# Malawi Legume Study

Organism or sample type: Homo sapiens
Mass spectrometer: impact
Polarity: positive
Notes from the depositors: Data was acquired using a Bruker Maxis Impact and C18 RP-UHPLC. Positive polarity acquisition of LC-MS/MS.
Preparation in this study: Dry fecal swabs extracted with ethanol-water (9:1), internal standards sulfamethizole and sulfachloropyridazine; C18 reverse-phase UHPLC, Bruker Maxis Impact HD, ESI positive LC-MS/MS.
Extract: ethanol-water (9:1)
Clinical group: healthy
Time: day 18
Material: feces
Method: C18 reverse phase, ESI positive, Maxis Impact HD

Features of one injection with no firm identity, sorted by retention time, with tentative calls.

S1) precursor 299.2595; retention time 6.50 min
{"peakList": [[81.0704, 158, "C6H9+"], [97.1009, 146, "C7H13+"], [109.1010, 75, "C8H13+"], [123.1160, 92, "C9H15+"], [141.1273, 286, "C9H17O+"], [245.2266, 82, "C18H29+ loss of 3 H2O"], [253.2549, 210, "C17H33O+ loss of CH2O2"], [263.2402, 198], [281.2456, 195], [299.2596, 1000, "C18H35O3+ precursor"]]}
Annotation: Likely formula C18H34O3 ([M+H]+, ion C18H35O3+).
Possible structures for C18H34O3 [M+H]+ (probability): 10-Oxooctadecanoic acid, CCCCCCCCC(=O)CCCCCCCCC(=O)O (26%); FA 18:1+1O, CCCCCCCCC1OC1CCCCCCCC(=O)O (5%); not listed (69%)

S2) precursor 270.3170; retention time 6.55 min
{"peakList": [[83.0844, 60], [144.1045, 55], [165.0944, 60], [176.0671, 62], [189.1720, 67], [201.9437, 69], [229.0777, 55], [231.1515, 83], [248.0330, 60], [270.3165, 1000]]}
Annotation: Best ion formula, uncertain: C18H40N+. A better scan would help confirm this.

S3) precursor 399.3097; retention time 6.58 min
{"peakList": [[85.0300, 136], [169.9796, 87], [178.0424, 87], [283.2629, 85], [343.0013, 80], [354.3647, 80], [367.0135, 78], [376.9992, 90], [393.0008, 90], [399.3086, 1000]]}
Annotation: Best ion formula, uncertain: C21H44NaO5+. This ion alone may not settle the call.

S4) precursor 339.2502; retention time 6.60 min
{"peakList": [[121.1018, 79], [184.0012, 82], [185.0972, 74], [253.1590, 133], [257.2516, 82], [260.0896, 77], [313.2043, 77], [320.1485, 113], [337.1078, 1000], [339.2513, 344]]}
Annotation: Best ion formula, uncertain: C20H35O4+. A better scan would help confirm this. Much of the strong signal is not assigned to this ion.

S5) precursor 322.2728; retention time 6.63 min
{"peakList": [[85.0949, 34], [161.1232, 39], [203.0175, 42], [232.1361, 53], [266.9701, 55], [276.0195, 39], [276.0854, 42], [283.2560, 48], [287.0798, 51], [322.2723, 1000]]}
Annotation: Best ion formula, uncertain: C20H36NO2+. A better scan would help confirm this.

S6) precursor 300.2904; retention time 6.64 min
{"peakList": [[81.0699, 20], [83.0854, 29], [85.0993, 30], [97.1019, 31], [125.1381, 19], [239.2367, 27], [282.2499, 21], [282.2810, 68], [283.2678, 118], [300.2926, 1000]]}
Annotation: Likely formula C18H37NO2 ([M+H]+, ion C18H38NO2+).

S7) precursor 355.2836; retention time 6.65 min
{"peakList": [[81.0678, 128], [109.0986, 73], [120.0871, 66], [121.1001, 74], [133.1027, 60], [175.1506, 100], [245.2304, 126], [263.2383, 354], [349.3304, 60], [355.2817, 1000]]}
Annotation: Low-mass fragments fit 133.1027 C10H13+. No formula scored well. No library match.

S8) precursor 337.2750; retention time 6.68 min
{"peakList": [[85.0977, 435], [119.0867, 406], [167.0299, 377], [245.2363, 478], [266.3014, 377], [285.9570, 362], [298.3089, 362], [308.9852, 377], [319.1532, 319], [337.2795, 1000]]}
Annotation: The ion is C21H37O3+. A better scan would help confirm this.

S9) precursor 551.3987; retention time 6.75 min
{"peakList": [[197.1161, 84], [263.2398, 73], [319.1913, 70], [337.2052, 341], [338.2087, 82], [355.2172, 70, "C18H32N2O3P+"], [374.1929, 77], [374.2605, 1000], [374.7631, 573], [375.2630, 156]]}
Annotation: Best ion formula, uncertain: C31H56N2O4P+. This ion alone may not settle the call.

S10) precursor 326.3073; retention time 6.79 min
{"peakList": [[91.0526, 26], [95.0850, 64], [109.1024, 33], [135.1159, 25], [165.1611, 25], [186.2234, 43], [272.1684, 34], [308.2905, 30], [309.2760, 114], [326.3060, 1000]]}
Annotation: The ion is C20H40NO2+.

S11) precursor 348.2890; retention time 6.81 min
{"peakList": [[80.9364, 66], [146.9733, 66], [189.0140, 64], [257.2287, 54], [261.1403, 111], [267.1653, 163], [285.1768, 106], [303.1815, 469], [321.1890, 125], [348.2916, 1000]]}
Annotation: Best ion formula, uncertain: C22H38NO2+. A better scan would help confirm this.

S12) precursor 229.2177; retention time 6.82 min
{"peakList": [[83.0472, 35], [83.0866, 58, "C6H11+"], [85.1018, 225, "C6H13+"], [89.0588, 119], [103.0766, 50, "C5H11O2+"], [109.1024, 37, "C8H13+"], [117.0914, 56, "C6H13O2+"], [121.0902, 39], [125.0976, 55, "C8H13O+"], [229.2186, 1000, "C14H29O2+ precursor"]]}
Annotation: Likely formula C14H28O2 ([M+H]+, ion C14H29O2+). Likely class: Fatty Acyls.

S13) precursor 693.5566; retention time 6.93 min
{"peakList": [[327.3051, 52, "C24H39+"], [535.5303, 59], [550.4578, 53, "C30H65NO5P+"], [550.5358, 55], [551.5302, 47], [552.5396, 1000, "C35H70NO3+"], [553.5414, 304], [554.5344, 178], [565.0165, 61], [693.5496, 184, "C37H78N2O7P+ precursor"]]}
Annotation: Likely the lipid PE-Cer 35:0;O3 (C37H77N2O7P, [M+H]+).

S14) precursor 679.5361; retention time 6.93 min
{"peakList": [[184.0736, 174, "C5H15NO4P+"], [339.8798, 64], [536.5427, 79, "C35H70NO2+"], [537.4897, 166], [538.4014, 93], [538.5142, 1000], [539.5243, 232], [540.5219, 87], [677.5070, 66], [679.5370, 81, "C36H76N2O7P+ precursor"]]}
Annotation: The ion is C36H76N2O7P+. A better scan would help confirm this.

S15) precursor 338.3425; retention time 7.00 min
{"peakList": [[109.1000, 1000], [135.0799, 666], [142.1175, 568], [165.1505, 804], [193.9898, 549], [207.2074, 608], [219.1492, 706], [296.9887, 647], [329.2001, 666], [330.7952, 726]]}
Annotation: The ion is C22H44NO+. A better scan would help confirm this.

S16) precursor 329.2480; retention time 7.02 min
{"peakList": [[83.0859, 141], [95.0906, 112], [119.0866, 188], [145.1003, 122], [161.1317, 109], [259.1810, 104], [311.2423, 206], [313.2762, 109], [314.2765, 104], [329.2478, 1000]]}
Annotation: Best ion formula, uncertain: C22H33O2+.

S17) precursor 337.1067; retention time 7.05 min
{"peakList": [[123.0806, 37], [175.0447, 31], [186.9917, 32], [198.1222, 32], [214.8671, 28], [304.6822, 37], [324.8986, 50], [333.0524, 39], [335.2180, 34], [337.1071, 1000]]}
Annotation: Best ion formula, uncertain: C18H18NaO5+. A better scan would help confirm this.

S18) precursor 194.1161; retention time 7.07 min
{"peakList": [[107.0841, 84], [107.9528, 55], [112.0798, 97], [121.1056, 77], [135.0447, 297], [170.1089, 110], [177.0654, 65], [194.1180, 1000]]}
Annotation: Best ion formula, uncertain: C11H16NO2+. A better scan would help confirm this.

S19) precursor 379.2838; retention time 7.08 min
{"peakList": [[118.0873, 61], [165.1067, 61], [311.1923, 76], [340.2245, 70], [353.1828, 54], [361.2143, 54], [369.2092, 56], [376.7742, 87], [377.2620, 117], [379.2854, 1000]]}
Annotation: Best ion formula, uncertain: C23H39O4+. A better scan would help confirm this.

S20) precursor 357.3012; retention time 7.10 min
{"peakList": [[83.0836, 136], [95.0856, 151, "C7H11+"], [111.1162, 172, "C8H15+"], [121.1018, 292, "C9H13+"], [135.1162, 355, "C10H15+"], [247.2455, 340], [265.2540, 1000, "C18H33O+ loss of C3H8O3"], [266.2515, 196], [283.2671, 100], [339.2911, 485, "C21H39O3+ loss of H2O"]]}
Annotation: The ion is C21H41O4+. A better scan would help confirm this.

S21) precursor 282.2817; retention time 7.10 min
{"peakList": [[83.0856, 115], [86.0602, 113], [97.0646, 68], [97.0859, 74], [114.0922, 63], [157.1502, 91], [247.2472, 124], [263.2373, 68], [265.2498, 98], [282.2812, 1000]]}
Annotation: The ion is C18H36NO+. A better scan would help confirm this.

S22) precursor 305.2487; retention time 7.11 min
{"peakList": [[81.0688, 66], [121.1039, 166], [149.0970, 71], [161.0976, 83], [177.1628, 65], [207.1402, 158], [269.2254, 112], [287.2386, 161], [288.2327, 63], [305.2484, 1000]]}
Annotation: The ion is C20H33O2+.

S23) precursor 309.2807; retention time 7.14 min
{"peakList": [[95.0848, 337, "C7H11+"], [97.0994, 413], [109.0992, 304], [111.1184, 290, "C8H15+"], [135.1175, 324, "C10H15+"], [137.1312, 300], [179.1804, 411, "C13H23+"], [245.2277, 1000, "C18H29+ loss of C2H8O2"], [263.2373, 886, "C18H31O+ loss of C2H6O"], [309.2820, 512, "C20H37O2+ precursor"]]}
Annotation: Likely formula C20H36O2 ([M+H]+, ion C20H37O2+). A better scan would help confirm this.

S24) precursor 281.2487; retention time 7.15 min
{"peakList": [[83.0851, 430, "C6H11+"], [95.0859, 227, "C7H11+"], [97.1011, 711, "C7H13+"], [111.1169, 437, "C8H15+"], [123.1196, 221], [125.1328, 369, "C9H17+"], [147.1173, 244, "C11H15+"], [175.1481, 237], [245.2296, 625], [263.2383, 1000, "C18H31O+ loss of H2O"]]}
Annotation: Likely formula C18H32O2 ([M+H]+, ion C18H33O2+).

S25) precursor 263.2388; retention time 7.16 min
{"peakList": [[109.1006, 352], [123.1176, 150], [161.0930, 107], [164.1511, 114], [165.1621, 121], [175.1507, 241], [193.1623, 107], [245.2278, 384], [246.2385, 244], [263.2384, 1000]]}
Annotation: Best ion formula, uncertain: C18H31O+.

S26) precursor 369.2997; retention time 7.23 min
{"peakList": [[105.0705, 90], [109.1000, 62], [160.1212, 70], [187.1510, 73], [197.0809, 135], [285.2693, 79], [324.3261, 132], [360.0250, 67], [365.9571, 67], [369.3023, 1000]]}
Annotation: Best ion formula, uncertain: C22H41O4+. A better scan would help confirm this.

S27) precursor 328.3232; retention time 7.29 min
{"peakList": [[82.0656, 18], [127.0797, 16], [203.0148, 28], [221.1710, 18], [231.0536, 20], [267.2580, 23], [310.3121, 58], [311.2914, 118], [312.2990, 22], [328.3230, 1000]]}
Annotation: The ion is C20H42NO2+.

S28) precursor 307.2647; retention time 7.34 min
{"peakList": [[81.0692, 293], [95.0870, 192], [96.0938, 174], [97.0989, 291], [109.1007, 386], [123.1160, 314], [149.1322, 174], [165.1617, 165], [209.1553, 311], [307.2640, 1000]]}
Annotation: The ion is C20H35O2+.

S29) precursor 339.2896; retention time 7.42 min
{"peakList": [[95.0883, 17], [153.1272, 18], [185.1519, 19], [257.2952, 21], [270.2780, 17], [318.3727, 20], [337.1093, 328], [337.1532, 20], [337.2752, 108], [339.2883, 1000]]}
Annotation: Best ion formula, uncertain: C21H39O3+. A better scan would help confirm this.

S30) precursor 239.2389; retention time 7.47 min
{"peakList": [[81.0686, 294], [83.0853, 346, "C6H11+"], [85.0998, 626], [95.0850, 1000, "C7H11+"], [97.0996, 195], [99.1164, 338, "C7H15+"], [109.1015, 308, "C8H13+"], [123.1166, 256, "C9H15+"], [137.1323, 305, "C10H17+"], [239.2360, 294, "C16H31O+ precursor"]]}
Annotation: Likely formula C16H32O2 ([M+H-H2O]+, ion C16H31O+). A better scan would help confirm this.
Possible structures for C16H32O2 [M+H-H2O]+ (probability): Palmitic acid, CCCCCCCCCCCCCCCC(=O)O (38%); 2,3-dimethyltetradecanoic acid, CCCCCCCCCCCC(C)C(C)C(=O)O (3%); not listed (59%)

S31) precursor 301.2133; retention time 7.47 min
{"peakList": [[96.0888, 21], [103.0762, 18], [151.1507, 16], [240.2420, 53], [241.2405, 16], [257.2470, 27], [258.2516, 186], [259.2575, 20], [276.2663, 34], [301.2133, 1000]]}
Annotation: Best ion formula, uncertain: C18H30NaO2+. This ion alone may not settle the call.

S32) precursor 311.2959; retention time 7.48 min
{"peakList": [[81.0695, 299, "C6H9+"], [83.0850, 249, "C6H11+"], [95.0850, 259, "C7H11+"], [97.0643, 239, "C6H9O+"], [111.1168, 295, "C8H15+"], [121.1024, 288, "C9H13+"], [135.1176, 240, "C10H15+"], [247.2435, 777, "C18H31+ loss of C2H8O2"], [265.2554, 1000, "C18H33O+ loss of C2H6O"], [311.2955, 988, "C20H39O2+ precursor"]]}
Annotation: Tentatively the lipid FA 18:1 ethyl ester (C20H38O2, [M+H]+).

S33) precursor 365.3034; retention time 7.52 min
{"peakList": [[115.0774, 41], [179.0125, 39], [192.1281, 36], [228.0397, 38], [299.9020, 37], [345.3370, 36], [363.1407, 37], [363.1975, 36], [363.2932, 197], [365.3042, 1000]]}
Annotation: Best ion formula, uncertain: C23H41O3+. A better scan would help confirm this.

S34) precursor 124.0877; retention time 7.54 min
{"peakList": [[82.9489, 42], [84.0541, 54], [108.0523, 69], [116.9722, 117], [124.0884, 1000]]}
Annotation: Best ion formula, uncertain: C6H10N3+. A better scan would help confirm this.
